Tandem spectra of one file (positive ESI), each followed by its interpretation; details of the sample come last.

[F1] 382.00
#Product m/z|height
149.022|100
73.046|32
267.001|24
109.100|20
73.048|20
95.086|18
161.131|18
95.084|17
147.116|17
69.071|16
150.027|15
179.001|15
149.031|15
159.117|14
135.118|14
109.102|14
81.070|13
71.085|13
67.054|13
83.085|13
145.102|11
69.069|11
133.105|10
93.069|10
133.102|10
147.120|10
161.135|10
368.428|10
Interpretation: Likely metal adduct ion. This scan alone may not settle the call. (p = 0.93). tR 14.1 min.

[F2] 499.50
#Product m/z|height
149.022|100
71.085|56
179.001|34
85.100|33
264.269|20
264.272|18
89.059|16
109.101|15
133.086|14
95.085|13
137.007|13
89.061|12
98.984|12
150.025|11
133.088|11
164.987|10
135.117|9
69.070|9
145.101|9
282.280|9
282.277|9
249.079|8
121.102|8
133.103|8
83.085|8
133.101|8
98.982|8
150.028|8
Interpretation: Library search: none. No confident formula. Small ions: 135.117 C10H15+, 109.101 C8H13+, 69.070 C5H9+. tR 14.1 min.

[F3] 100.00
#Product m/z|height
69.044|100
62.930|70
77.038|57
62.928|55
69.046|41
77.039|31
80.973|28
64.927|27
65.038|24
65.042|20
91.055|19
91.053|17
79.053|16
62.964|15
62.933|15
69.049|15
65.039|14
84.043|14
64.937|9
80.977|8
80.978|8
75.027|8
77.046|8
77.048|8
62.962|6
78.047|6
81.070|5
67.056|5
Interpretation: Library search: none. No confident formula. tR 14.1 min.

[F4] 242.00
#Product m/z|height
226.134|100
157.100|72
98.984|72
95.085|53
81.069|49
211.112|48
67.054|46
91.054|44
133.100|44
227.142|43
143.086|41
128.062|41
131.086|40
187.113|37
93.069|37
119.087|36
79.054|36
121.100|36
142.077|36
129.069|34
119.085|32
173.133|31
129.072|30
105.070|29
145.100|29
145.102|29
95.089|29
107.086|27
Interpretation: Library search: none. No confident formula. tR 14.1 min.

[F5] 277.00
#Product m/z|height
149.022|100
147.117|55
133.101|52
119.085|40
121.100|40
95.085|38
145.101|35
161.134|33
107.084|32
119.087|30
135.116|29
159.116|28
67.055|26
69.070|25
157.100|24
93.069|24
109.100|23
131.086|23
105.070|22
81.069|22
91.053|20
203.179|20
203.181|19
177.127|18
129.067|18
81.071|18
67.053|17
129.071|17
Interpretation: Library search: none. No confident formula. Small ions: 69.070 C5H9+, 67.055 C5H7+. tR 14.1 min.

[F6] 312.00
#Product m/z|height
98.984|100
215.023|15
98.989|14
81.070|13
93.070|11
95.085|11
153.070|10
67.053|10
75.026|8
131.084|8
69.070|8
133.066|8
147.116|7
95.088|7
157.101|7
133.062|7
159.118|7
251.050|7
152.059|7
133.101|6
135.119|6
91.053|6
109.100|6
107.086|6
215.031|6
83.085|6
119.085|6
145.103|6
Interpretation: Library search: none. No confident formula. Small ions: 93.070 C7H9+, 81.070 C6H9+, 69.070 C5H9+. tR 14.1 min.

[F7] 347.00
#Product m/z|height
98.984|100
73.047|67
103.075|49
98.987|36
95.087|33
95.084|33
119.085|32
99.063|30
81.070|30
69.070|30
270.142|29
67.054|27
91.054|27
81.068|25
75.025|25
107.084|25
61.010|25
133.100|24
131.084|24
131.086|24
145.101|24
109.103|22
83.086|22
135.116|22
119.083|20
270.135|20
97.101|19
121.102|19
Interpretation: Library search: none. No confident formula. Small ions: 103.075 C5H11O2+, 91.054 C7H7+, 83.086 C6H11+, 81.070 C6H9+, 69.070 C5H9+. tR 14.1 min.

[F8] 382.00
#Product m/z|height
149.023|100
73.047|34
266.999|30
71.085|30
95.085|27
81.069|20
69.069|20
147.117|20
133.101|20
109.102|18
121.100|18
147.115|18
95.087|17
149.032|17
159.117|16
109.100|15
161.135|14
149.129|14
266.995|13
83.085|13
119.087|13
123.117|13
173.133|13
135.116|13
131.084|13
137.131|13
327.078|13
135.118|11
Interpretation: Likely metal adduct ion. This scan alone may not settle the call. (p = 0.93). tR 14.1 min.

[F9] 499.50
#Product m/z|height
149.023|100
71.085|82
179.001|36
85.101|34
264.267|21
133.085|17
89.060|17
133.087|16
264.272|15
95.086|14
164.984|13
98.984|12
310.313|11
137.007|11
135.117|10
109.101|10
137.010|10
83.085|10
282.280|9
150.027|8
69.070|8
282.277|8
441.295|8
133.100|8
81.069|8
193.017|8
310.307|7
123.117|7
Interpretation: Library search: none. No confident formula. Small ions: 135.117 C10H15+, 123.117 C9H15+, 109.101 C8H13+, 95.086 C7H11+, 89.060 C4H9O2+, 85.101 C6H13+, 69.070 C5H9+. tR 14.1 min.

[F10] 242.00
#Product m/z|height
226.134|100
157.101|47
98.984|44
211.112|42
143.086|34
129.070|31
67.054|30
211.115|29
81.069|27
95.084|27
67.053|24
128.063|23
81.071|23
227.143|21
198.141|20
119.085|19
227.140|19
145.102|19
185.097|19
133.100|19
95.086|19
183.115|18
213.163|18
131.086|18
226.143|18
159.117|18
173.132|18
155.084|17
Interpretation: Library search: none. No confident formula. tR 14.1 min.

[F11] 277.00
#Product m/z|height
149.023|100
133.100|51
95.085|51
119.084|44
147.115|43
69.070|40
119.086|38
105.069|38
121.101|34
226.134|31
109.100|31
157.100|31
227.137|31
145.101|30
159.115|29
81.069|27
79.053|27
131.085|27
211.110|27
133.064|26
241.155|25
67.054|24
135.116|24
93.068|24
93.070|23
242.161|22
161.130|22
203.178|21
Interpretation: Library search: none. No confident formula. Small ions: 93.070 C7H9+, 69.070 C5H9+, 67.054 C5H7+. tR 14.1 min.

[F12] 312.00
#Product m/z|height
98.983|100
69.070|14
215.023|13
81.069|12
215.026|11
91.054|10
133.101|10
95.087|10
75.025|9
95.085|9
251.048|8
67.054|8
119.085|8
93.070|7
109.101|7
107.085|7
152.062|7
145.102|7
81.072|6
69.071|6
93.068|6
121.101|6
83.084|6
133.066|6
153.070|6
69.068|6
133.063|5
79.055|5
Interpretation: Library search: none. No confident formula. Small ions: 109.101 C8H13+, 107.085 C8H11+, 93.070 C7H9+, 91.054 C7H7+, 69.070 C5H9+. tR 14.1 min.

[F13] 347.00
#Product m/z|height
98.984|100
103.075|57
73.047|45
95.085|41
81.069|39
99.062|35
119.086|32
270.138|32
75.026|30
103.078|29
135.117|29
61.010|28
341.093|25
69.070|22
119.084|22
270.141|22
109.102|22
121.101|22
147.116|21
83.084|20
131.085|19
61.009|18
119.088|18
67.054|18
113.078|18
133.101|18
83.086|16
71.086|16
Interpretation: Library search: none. No confident formula. Small ions: 135.117 C10H15+, 121.101 C9H13+, 119.086 C9H11+, 71.086 C5H11+, 69.070 C5H9+. tR 14.1 min.

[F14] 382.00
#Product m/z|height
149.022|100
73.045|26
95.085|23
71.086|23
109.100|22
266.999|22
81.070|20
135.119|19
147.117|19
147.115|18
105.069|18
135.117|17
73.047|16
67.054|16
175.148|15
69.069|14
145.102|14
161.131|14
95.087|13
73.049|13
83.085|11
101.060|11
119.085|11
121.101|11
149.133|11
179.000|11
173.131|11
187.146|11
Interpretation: Likely metal adduct ion. This scan alone may not settle the call. (p = 0.93). tR 14.1 min.

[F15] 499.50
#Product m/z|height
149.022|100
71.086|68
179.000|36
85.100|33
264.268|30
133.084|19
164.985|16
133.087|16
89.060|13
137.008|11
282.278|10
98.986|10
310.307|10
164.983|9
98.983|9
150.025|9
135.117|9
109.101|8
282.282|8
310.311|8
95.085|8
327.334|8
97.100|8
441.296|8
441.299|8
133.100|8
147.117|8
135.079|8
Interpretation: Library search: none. No confident formula. Small ions: 147.117 C11H15+, 135.117 C10H15+, 109.101 C8H13+, 89.060 C4H9O2+, 71.086 C5H11+. tR 14.1 min.

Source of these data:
Organism listed for the study: Water
Method: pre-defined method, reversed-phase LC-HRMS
Material: drinking water passive sampler extract
